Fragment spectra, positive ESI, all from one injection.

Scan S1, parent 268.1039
m/z 55.0549,8 C4H7+ | 56.9655,4 | 57.0706,9 C4H9+ | 67.0548,9 C5H7+ | 69.0704,9 C5H9+ | 70.0656,14 C4H8N+ | 71.0862,6 C5H11+ | 72.0813,5 C4H10N+ | 74.0604,5 C3H8NO+ | 79.0546,4 | 81.0704,14 C6H9+ | 83.0860,7 C6H11+ | 84.0812,18 C5H10N+ | 86.0968,5 | 91.0545,4 | 93.0701,7 C7H9+ | 95.0858,13 C7H11+ | 97.1015,5 C7H13+ | 105.0700,4 | 107.0857,4 | 109.1014,6 | 115.0867,9 C5H11N2O+ | 120.0809,6 C8H10N+ | 121.1012,3 | 129.1021,8 | 130.0652,4 | 130.0862,3 | 132.0807,5 | 136.0617,100 C5H6N5+ | 137.0455,8 C5H5N4O+ | 137.0655,4 | 159.0918,5 | 172.9525,6 | 204.1338,5 | 219.0169,3 | 268.1018,10 C10H14N5O4+ (precursor).
Likely Adenosine, Nc1ncnc2c1ncn2C1OC(CO)C(O)C1O or a close isomer (C10H13N5O4, [M+H]+). Observed at 1.4 min.
Ranked candidates for C10H13N5O4 [M+H]+: Adenosine, Nc1ncnc2c1ncn2C1OC(CO)C(O)C1O 0.48 | other 0.52

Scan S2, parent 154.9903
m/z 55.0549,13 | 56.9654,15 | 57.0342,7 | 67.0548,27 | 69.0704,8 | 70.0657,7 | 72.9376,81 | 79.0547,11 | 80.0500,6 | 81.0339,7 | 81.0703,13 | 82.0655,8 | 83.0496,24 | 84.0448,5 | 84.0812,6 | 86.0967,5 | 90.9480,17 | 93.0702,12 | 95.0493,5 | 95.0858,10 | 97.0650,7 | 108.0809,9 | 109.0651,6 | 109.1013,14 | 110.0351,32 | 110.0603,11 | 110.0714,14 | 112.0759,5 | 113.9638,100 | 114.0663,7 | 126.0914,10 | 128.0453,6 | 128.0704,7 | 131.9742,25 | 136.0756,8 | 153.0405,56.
Probably not a sample metabolite as such: iron adduct ion, FeC4H7N2O+. Observed at 1.4 min.

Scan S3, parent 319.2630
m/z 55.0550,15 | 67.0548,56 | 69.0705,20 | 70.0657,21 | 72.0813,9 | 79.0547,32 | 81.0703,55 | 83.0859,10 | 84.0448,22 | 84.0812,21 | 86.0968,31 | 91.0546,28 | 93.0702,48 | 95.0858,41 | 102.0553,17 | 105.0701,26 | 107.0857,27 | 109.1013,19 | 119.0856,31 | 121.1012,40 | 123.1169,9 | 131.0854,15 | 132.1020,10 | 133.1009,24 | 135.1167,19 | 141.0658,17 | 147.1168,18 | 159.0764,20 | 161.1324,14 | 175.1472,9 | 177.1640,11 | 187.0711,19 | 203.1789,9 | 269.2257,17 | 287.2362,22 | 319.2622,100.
By mass alone: 161.1324 C12H17+, 147.1168 C11H15+, 135.1167 C10H15+, 133.1009 C10H13+, 131.0854 C10H11+, 123.1169 C9H15+, 121.1012 C9H13+, 119.0856 C9H11+, 109.1013 C8H13+, 107.0857 C8H11+, 105.0701 C8H9+, 102.0553 C4H8NO2+, 95.0858 C7H11+, 93.0702 C7H9+, 91.0546 C7H7+, 86.0968 C5H12N+, 84.0812 C5H10N+, 84.0448 C4H6NO+, 83.0859 C6H11+, 81.0703 C6H9+, 79.0547 C6H7+, 72.0813 C4H10N+, 70.0657 C4H8N+, 69.0705 C5H9+, 67.0548 C5H7+, 55.0550 C4H7+. Commonly read as 91.0546 (benzyl or tropylium), 86.0968 (leucine or isoleucine immonium), 84.0812 (lysine or pipecolate immonium), though other structures fit. Observed at 1.4 min.

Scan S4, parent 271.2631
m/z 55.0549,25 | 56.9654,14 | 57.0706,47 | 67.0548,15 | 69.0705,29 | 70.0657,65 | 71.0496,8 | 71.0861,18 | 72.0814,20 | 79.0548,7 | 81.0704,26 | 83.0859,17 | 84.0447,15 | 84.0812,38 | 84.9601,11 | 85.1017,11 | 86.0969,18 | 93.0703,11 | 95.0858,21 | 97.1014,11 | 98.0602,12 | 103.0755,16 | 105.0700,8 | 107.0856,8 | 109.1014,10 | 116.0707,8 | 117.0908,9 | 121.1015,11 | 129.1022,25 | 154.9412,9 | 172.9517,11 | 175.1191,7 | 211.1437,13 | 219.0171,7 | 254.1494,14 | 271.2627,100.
By mass alone: 103.0755 C5H11O2+, 97.1014 C7H13+, 85.1017 C6H13+, 83.0859 C6H11+, 71.0861 C5H11+, 71.0496 C4H7O+, 70.0657 C4H8N+, 69.0705 C5H9+, 67.0548 C5H7+, 57.0706 C4H9+, 55.0549 C4H7+. Commonly read as 70.0657 (proline immonium), though other structures fit. Observed at 1.4 min.

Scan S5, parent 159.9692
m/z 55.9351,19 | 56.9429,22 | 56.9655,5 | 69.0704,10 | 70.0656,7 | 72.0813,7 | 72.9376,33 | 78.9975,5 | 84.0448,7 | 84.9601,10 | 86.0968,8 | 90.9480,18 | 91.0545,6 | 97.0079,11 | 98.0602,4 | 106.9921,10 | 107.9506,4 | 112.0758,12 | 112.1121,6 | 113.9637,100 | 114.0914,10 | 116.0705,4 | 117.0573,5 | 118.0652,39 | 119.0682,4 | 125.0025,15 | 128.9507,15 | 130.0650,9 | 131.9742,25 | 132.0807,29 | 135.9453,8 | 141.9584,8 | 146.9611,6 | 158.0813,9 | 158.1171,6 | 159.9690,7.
Probably not a sample metabolite as such: iron adduct ion, FeC3H6NO3+. Observed at 1.4 min.

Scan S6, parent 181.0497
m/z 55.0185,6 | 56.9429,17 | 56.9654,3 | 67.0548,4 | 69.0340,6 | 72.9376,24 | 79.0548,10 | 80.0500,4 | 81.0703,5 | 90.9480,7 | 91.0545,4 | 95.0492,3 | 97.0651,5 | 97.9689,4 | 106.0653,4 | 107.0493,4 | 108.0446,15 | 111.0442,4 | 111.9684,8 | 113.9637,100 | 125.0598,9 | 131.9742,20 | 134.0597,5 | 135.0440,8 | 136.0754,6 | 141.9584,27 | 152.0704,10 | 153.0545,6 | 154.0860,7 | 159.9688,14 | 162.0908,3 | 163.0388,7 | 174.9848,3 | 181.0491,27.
By mass alone: 108.0446 C6H6NO+, 79.0548 C6H7+, 69.0340 C4H5O+, 55.0185 C3H3O+. Observed at 1.4 min.

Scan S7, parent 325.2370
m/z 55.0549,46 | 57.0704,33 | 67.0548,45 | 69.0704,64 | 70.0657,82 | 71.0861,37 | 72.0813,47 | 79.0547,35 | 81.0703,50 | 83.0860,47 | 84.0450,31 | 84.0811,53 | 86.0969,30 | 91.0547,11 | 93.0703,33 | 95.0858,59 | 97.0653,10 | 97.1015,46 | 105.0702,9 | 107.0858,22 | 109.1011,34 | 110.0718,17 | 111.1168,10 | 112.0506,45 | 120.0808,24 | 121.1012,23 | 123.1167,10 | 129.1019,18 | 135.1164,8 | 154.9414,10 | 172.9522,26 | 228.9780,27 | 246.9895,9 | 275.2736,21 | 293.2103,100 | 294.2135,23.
By mass alone: 135.1164 C10H15+, 123.1167 C9H15+, 121.1012 C9H13+, 120.0808 C8H10N+, 112.0506 C4H6N3O+, 111.1168 C8H15+, 109.1011 C8H13+, 107.0858 C8H11+, 105.0702 C8H9+, 97.1015 C7H13+, 97.0653 C6H9O+, 95.0858 C7H11+, 93.0703 C7H9+, 91.0547 C7H7+, 86.0969 C5H12N+, 84.0811 C5H10N+, 84.0450 C4H6NO+, 83.0860 C6H11+, 81.0703 C6H9+, 79.0547 C6H7+, 72.0813 C4H10N+, 71.0861 C5H11+, 70.0657 C4H8N+, 69.0704 C5H9+, 67.0548 C5H7+, 57.0704 C4H9+, 55.0549 C4H7+. Commonly read as 120.0808 (phenylalanine immonium), 86.0969 (leucine or isoleucine immonium), 84.0811 (lysine or pipecolate immonium), though other structures fit. Observed at 1.4 min.

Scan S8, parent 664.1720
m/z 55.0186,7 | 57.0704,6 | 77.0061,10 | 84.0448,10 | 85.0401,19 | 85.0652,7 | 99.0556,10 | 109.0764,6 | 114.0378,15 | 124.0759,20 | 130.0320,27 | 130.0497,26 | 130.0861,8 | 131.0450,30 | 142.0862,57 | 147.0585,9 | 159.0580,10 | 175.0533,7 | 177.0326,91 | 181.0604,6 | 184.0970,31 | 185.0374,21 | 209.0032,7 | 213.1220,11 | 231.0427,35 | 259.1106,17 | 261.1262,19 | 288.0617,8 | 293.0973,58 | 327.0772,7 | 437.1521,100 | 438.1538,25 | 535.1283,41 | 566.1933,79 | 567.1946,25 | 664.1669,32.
By mass alone: 130.0497 C5H8NO3+, 124.0759 C7H10NO+, 109.0764 C6H9N2+, 99.0556 C4H7N2O+, 85.0652 C5H9O+, 85.0401 C3H5N2O+, 84.0448 C4H6NO+, 57.0704 C4H9+, 55.0186 C3H3O+. Observed at 1.4 min.

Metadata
Organism: Mus musculus
MS platform: Q Exactive Plus
Method: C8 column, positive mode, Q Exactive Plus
Time: 17 days after infection
Strain: C3H/HeJ
Health: acute Chagas disease
Treatment: infected, carnitine
Material: oesophagus
Project: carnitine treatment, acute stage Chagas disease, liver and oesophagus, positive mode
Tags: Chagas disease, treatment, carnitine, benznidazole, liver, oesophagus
